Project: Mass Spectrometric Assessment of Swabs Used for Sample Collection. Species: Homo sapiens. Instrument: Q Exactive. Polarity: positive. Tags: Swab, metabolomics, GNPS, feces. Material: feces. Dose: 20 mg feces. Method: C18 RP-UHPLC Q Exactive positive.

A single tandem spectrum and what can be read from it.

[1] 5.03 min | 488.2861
{81.0701 20 <C6H9+>; 95.0854 18 <C7H11+>; 97.1012 19 <C7H13+>; 107.0857 14 <C8H11+>; 109.1012 13 <C8H13+>; 121.1011 12 <C9H13+>; 125.0961 32 <C8H13O+>; 135.1169 18 <C10H15+>; 163.1118 23 <C11H15O+>; 189.1121 29 <C9H17O4+>; 227.1280 100 <C12H19O4+>; 245.1382 67 <C12H21O5+>; 283.1533 18 <C15H23O5+>; 453.2481 27 <C24H37O8+ (loss of H2O + NH3)>}
-> Ion C24H42NO9+, likely [M+NH4]+ of C24H38O9; structure open. This ion alone may not settle the call.
